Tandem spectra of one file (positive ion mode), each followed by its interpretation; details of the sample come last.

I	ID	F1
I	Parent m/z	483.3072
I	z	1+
1) 63.064 Th / 25
2) 90.977 Th / 44
3) 93.070 Th / 52 (C7H9+)
4) 95.085 Th / 40 (C7H11+)
5) 105.070 Th / 39 (C8H9+)
6) 107.085 Th / 41 (C8H11+)
7) 109.101 Th / 29 (C8H13+)
8) 119.085 Th / 47 (C9H11+)
9) 135.117 Th / 32 (C10H15+)
10) 209.115 Th / 124 (C10H18NaO3+)
11) 223.925 Th / 34
12) 305.280 Th / 37
13) 333.874 Th / 40
14) 483.309 Th / 999 (C28H44NaO5+ (precursor))
$$$$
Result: Tentative composition C28H44NaO5+. Another ion of the same compound would help confirm this. Estimated probability 0.68. tR 327 s.

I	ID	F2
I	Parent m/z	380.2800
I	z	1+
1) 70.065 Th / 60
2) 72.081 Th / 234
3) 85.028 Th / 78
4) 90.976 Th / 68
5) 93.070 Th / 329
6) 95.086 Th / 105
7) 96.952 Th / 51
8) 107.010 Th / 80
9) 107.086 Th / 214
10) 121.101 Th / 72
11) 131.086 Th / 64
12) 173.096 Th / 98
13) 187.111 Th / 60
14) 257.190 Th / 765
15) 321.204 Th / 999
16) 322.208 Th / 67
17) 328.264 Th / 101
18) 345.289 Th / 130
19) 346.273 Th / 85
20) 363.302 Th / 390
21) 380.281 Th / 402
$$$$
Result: Small ions: 131.086 C10H11+, 121.101 C9H13+, 107.086 C8H11+, 95.086 C7H11+, 93.070 C7H9+, 85.028 C4H5O2+, 72.081 C4H10N+, 70.065 C4H8N+. Formula: undetermined. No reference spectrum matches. tR 328 s.

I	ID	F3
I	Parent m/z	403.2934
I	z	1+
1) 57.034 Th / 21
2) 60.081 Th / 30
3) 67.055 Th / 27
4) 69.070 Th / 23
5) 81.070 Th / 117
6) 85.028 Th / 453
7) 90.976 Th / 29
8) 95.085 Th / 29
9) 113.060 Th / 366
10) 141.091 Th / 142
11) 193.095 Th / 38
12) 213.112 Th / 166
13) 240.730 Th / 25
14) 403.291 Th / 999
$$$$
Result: Small ions: 141.091 C8H13O2+, 113.060 C6H9O2+, 95.085 C7H11+, 85.028 C4H5O2+, 81.070 C6H9+, 69.070 C5H9+, 67.055 C5H7+, 60.081 C3H10N+. Often a marker: 85.028 (the acylcarnitine marker); isomers are possible. Formula: undetermined. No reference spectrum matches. tR 329 s.

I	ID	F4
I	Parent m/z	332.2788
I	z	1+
1) 67.055 Th / 239 (C5H7+)
2) 71.086 Th / 231 (C5H11+)
3) 81.070 Th / 464 (C6H9+)
4) 83.085 Th / 83 (C6H11+)
5) 85.101 Th / 199 (C6H13+)
6) 93.070 Th / 83 (C7H9+)
7) 95.086 Th / 442 (C7H11+)
8) 99.080 Th / 271 (C6H11O+)
9) 107.085 Th / 100 (C8H11+)
10) 109.101 Th / 188 (C8H13+)
11) 113.096 Th / 293 (C7H13O+)
12) 121.101 Th / 105 (C9H13+)
13) 123.117 Th / 127 (C9H15+)
14) 133.101 Th / 100 (C10H13+)
15) 135.117 Th / 97 (C10H15+)
16) 137.132 Th / 123 (C10H17+)
17) 147.117 Th / 132 (C11H15+)
18) 149.133 Th / 111 (C11H17+)
19) 173.132 Th / 85 (C13H17+)
20) 261.221 Th / 128 (C18H29O+)
21) 279.231 Th / 999 (C18H31O2+)
22) 280.235 Th / 123
$$$$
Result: Likely formula C18H34O4 ([M+NH4]+, ion C18H38NO4+). Estimated probability 0.98. tR 330 s.

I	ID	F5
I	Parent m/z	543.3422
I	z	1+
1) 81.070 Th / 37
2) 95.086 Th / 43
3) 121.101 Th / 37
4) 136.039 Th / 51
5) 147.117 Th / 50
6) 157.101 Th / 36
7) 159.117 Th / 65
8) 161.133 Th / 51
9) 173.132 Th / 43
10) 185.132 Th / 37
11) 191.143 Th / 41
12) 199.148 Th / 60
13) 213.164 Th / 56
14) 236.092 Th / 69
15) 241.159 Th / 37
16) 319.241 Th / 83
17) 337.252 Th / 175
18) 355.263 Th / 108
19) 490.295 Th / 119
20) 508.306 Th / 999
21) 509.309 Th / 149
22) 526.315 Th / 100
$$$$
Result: Losses from the precursor: H2O + NH3 to 508.306. Ranked ion formulas (unconfirmed): C31H47N2O6+ (score 0.87, explains 94%). The first would be C31H43NO6 as [M+NH4]+. Under C31H47N2O6+: fragments: 526.315 C31H44NO6+, 508.306 C31H42NO5+, 490.295 C31H40NO4+, 355.263 C24H35O2+, 337.252 C24H33O+, 319.241 C24H31+, 236.092 C12H14NO4+, 213.164 C16H21+, 199.148 C15H19+, 191.143 C13H19O+, 173.132 C13H17+, 161.133 C12H17+, 159.117 C12H15+, 147.117 C11H15+, 136.039 C7H6NO2+, 95.086 C7H11+. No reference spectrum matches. tR 332 s.

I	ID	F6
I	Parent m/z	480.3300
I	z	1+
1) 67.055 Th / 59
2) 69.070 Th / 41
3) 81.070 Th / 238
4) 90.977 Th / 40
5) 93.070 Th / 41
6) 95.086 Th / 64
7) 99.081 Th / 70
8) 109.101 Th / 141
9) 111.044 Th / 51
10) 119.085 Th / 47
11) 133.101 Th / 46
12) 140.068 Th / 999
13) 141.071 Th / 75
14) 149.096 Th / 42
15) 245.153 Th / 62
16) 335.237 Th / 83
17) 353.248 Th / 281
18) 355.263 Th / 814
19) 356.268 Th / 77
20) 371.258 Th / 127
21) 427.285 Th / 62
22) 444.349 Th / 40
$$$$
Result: Small ions: 109.101 C8H13+, 99.081 C6H11O+, 95.086 C7H11+, 81.070 C6H9+, 67.055 C5H7+. Formula: undetermined. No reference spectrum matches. tR 333 s.

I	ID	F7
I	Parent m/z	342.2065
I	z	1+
1) 62.060 Th / 86 (C2H8NO+)
2) 67.055 Th / 22
3) 69.070 Th / 48 (C5H9+)
4) 81.070 Th / 27
5) 84.081 Th / 42 (C5H10N+)
6) 85.028 Th / 41 (C4H5O2+)
7) 86.096 Th / 161 (C5H12N+)
8) 95.086 Th / 32
9) 103.054 Th / 28
10) 112.076 Th / 782 (C6H10NO+)
11) 131.049 Th / 999 (C9H7O+)
12) 138.091 Th / 50 (C8H12NO+)
13) 163.075 Th / 468 (C10H11O2+)
14) 164.079 Th / 29
15) 164.107 Th / 48 (C10H14NO+)
16) 177.054 Th / 26
17) 179.130 Th / 411 (C11H17NO+•)
18) 180.137 Th / 86
19) 229.123 Th / 37
20) 257.118 Th / 24
21) 288.973 Th / 24
22) 342.207 Th / 894 (C21H28NO3+ (precursor))
$$$$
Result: Tentative composition C21H28NO3+. Estimated probability 0.57. tR 333 s.

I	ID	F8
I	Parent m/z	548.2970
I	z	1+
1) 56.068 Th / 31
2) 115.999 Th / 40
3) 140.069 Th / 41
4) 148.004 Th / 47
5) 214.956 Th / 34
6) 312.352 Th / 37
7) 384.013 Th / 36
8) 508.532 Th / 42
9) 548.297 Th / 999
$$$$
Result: Tentative composition C31H43NNaO6+. Another ion of the same compound would help confirm this. tR 334 s.

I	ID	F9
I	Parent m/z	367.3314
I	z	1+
1) 60.081 Th / 130 (C3H10N+)
2) 69.070 Th / 51 (C5H9+)
3) 72.081 Th / 519 (C4H10N+)
4) 81.070 Th / 136 (C6H9+)
5) 83.086 Th / 34
6) 85.028 Th / 788 (C4H5O2+)
7) 90.976 Th / 202
8) 95.085 Th / 125 (C7H11+)
9) 97.101 Th / 28
10) 107.085 Th / 36 (C8H11+)
11) 109.101 Th / 68 (C8H13+)
12) 119.085 Th / 28
13) 126.022 Th / 29
14) 133.102 Th / 38 (C10H13+)
15) 157.851 Th / 31
16) 172.105 Th / 28
17) 189.164 Th / 37 (C14H21+)
18) 224.959 Th / 30
19) 332.296 Th / 43 (C22H38NO+)
20) 350.306 Th / 870 (C22H40NO2+)
21) 351.309 Th / 128
22) 367.332 Th / 999 (C22H43N2O2+ (precursor))
$$$$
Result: Tentatively the lipid FA 18:2;O amide of putrescine (C22H42N2O2, [M+H]+). Estimated probability 0.81. tR 335 s.

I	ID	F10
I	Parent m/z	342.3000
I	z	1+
1) 51.022 Th / 17
2) 55.055 Th / 26
3) 57.907 Th / 17
4) 62.060 Th / 999 (C2H8NO+)
5) 67.055 Th / 42 (C5H7+)
6) 69.070 Th / 48 (C5H9+)
7) 81.070 Th / 88 (C6H9+)
8) 85.029 Th / 27
9) 95.016 Th / 40
10) 95.086 Th / 88 (C7H11+)
11) 105.034 Th / 26
12) 109.101 Th / 41 (C8H13+)
13) 121.101 Th / 25
14) 163.076 Th / 27
15) 189.129 Th / 22
16) 202.084 Th / 228
17) 323.266 Th / 27
18) 324.289 Th / 264 (C20H38NO2+)
19) 325.153 Th / 45
20) 325.190 Th / 23
21) 342.303 Th / 177 (C20H40NO3+ (precursor))
$$$$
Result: Likely formula C20H39NO3 ([M+H]+, ion C20H40NO3+). Estimated probability 0.94. tR 336 s.

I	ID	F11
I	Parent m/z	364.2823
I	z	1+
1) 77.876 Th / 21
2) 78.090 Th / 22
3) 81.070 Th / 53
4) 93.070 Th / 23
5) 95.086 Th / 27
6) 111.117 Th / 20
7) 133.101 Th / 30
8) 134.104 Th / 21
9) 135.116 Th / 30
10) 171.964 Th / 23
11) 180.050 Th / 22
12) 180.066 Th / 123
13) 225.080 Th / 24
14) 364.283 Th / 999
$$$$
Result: Composition C20H39NNaO3+; not identified further. Another ion of the same compound would help confirm this. tR 336 s.

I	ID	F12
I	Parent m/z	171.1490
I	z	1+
1) 55.055 Th / 39 (C4H7+)
2) 72.045 Th / 602 (C3H6NO+)
3) 83.086 Th / 126 (C6H11+)
4) 88.953 Th / 718
5) 89.071 Th / 855 (C3H9N2O+)
6) 89.956 Th / 27
7) 92.049 Th / 314 (C6H6N+)
8) 93.057 Th / 287 (C6H7N+•)
9) 94.061 Th / 37
10) 97.101 Th / 19
11) 100.112 Th / 77 (C6H14N+)
12) 106.963 Th / 279
13) 121.149 Th / 22
14) 124.974 Th / 102
15) 130.062 Th / 40
16) 143.098 Th / 23
17) 148.977 Th / 100
18) 171.149 Th / 999 (C9H19N2O+ (precursor))
$$$$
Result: Likely 3-Cyclohexyl-1,1-dimethylurea, CN(C)C(=O)NC1CCCCC1 (C9H18N2O, [M+H]+). Estimated probability 0.71. tR 336 s.
Ranked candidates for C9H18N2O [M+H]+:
3-Cyclohexyl-1,1-dimethylurea, CN(C)C(=O)NC1CCCCC1, p=0.71
something else, p=0.29

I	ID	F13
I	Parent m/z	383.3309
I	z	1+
1) 69.070 Th / 172 (C5H9+)
2) 81.070 Th / 534 (C6H9+)
3) 83.086 Th / 175 (C6H11+)
4) 85.029 Th / 729
5) 93.070 Th / 159 (C7H9+)
6) 95.085 Th / 392 (C7H11+)
7) 107.086 Th / 288 (C8H11+)
8) 109.101 Th / 409 (C8H13+)
9) 121.101 Th / 230 (C9H13+)
10) 123.117 Th / 235 (C9H15+)
11) 133.101 Th / 181 (C10H13+)
12) 135.117 Th / 298 (C10H15+)
13) 147.117 Th / 303 (C11H15+)
14) 149.133 Th / 233 (C11H17+)
15) 161.132 Th / 265 (C12H17+)
16) 163.149 Th / 158 (C12H19+)
17) 189.164 Th / 169 (C14H21+)
18) 201.164 Th / 180 (C15H21+)
19) 203.180 Th / 195 (C15H23+)
20) 215.180 Th / 265 (C16H23+)
21) 255.211 Th / 369 (C19H27+)
22) 383.332 Th / 999 (C27H43O+ (precursor))
$$$$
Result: Composition C27H43O+; not identified further. Estimated probability 1.00. tR 337 s.

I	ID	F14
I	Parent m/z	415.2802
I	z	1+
1) 60.081 Th / 89
2) 67.055 Th / 57 (C5H7+)
3) 69.070 Th / 74 (C5H9+)
4) 81.070 Th / 179 (C6H9+)
5) 83.086 Th / 81 (C6H11+)
6) 85.028 Th / 325 (C4H5O2+)
7) 95.085 Th / 219 (C7H11+)
8) 97.101 Th / 86 (C7H13+)
9) 109.101 Th / 173 (C8H13+)
10) 111.117 Th / 60 (C8H15+)
11) 119.085 Th / 61 (C9H11+)
12) 123.117 Th / 70 (C9H15+)
13) 135.117 Th / 60 (C10H15+)
14) 147.117 Th / 65 (C11H15+)
15) 149.133 Th / 51 (C11H17+)
16) 161.132 Th / 78 (C12H17+)
17) 175.148 Th / 58 (C13H19+)
18) 193.194 Th / 59 (C14H25+)
19) 211.205 Th / 76 (C14H27O+)
20) 357.279 Th / 388 (C24H37O2+)
21) 358.284 Th / 58
22) 415.282 Th / 999 (C24H40NaO4+ (precursor))
$$$$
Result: [M+Na]+ of C24H40O4; best candidate, uncertain: Deoxycholic acid, CC(CCC(=O)O)C1CCC2C3CCC4CC(O)CCC4(C)C3CC(O)C12C. This scan alone may not settle the call. Estimated probability 0.52. tR 338 s.
Ranked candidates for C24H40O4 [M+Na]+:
Deoxycholic acid, CC(CCC(=O)O)C1CCC2C3CCC4CC(O)CCC4(C)C3CC(O)C12C, p=0.52
something else, p=0.48

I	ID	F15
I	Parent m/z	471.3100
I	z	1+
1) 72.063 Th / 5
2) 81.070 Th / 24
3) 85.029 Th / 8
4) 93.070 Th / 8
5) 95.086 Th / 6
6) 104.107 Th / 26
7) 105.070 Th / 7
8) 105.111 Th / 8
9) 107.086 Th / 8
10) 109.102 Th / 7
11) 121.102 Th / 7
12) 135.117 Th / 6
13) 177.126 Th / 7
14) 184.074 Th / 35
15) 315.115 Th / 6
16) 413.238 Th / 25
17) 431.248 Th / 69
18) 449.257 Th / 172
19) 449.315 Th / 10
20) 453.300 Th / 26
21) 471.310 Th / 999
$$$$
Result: Likely formula C27H44O5 ([M+Na]+, ion C27H44NaO5+). tR 338 s.

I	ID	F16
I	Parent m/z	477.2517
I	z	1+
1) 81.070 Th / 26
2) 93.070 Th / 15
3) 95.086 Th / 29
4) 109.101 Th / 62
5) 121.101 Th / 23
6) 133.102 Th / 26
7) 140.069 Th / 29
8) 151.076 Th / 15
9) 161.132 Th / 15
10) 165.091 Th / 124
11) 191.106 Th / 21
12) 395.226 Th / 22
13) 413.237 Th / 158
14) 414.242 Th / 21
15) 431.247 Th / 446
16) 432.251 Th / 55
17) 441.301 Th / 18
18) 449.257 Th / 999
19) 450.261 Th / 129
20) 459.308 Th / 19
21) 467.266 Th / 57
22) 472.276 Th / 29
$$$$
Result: Losses from the precursor: CO to 449.257, CH2O2 to 431.247, CH2O2 + H2O to 413.237. Small ions: 109.101 C8H13+. Ranked ion formulas (unconfirmed): C24H37N4O4S+ (score 0.16, explains 73%). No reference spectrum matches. tR 340 s.

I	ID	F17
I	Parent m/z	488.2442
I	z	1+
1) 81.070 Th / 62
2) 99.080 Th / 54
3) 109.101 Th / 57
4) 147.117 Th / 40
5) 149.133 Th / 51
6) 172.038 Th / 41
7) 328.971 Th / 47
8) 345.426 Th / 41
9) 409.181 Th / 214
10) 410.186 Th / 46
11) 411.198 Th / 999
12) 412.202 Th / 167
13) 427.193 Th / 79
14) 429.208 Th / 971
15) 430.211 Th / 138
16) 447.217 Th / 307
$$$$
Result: Small ions: 109.101 C8H13+, 99.080 C6H11O+, 81.070 C6H9+. Formula: undetermined. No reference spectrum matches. tR 340 s.

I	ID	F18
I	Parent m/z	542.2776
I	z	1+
1) 76.039 Th / 251 (C2H6NO2+)
2) 81.070 Th / 47 (C6H9+)
3) 95.085 Th / 44 (C7H11+)
4) 121.101 Th / 22
5) 151.075 Th / 999 (C9H11O2+)
6) 152.079 Th / 51
7) 161.096 Th / 42 (C11H13O+)
8) 175.112 Th / 130 (C12H15O+)
9) 177.091 Th / 42 (C11H13O2+)
10) 189.127 Th / 104 (C13H17O+)
11) 191.106 Th / 176 (C12H15O2+)
12) 205.122 Th / 48 (C13H17O2+)
13) 231.032 Th / 21
14) 312.252 Th / 77
15) 324.253 Th / 86 (C19H34NO3+)
16) 369.279 Th / 70 (C25H37O2+)
17) 387.288 Th / 129 (C25H39O3+)
18) 444.310 Th / 82 (C27H42NO4+)
19) 445.312 Th / 21
20) 447.349 Th / 33
21) 462.321 Th / 72 (C27H44NO5+)
22) 490.296 Th / 56
$$$$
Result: Tentative composition C27H44NO8S+. Estimated probability 0.59. tR 341 s.

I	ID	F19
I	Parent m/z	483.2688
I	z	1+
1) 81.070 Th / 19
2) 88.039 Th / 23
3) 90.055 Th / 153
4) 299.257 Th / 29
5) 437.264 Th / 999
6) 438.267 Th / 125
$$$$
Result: Losses from the precursor: CH2O2 to 437.264. Small ions: 90.055 C3H8NO2+. Formula: undetermined. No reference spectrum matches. tR 341 s.

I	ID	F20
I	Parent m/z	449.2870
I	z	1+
1) 69.070 Th / 57 (C5H9+)
2) 81.070 Th / 58 (C6H9+)
3) 95.085 Th / 60 (C7H11+)
4) 109.101 Th / 58 (C8H13+)
5) 113.864 Th / 46
6) 159.117 Th / 56 (C12H15+)
7) 200.054 Th / 49
8) 263.161 Th / 261 (C14H24NaO3+)
9) 272.170 Th / 51
10) 273.333 Th / 52
11) 449.289 Th / 999 (C24H42NaO6+ (precursor))
$$$$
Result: Tentative composition C24H42NaO6+. Estimated probability 0.71. tR 342 s.

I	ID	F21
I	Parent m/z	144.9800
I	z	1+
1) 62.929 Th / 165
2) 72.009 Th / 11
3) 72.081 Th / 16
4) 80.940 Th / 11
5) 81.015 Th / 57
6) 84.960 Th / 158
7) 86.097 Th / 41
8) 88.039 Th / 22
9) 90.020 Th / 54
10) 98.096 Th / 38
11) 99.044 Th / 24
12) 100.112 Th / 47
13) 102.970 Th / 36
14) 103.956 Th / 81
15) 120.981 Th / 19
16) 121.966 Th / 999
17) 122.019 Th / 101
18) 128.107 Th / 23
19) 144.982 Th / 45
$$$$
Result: Likely inorganic or metal-containing ion. Estimated probability 0.80. tR 343 s.

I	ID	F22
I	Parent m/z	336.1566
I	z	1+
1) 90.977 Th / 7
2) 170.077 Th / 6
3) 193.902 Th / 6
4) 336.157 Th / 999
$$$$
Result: Composition C19H23NNaO3+; not identified further. Another ion of the same compound would help confirm this. tR 344 s.

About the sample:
Organism or sample type: Homo sapiens
MS platform: Q Exactive
Preparation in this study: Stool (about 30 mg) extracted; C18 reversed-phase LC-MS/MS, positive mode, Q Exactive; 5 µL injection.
Sample metadata: clinical group: inflammatory bowel disease; method: C18 reversed-phase, positive mode, Q Exactive; material: feces
Study: SEED - Hyperbaric
Accession: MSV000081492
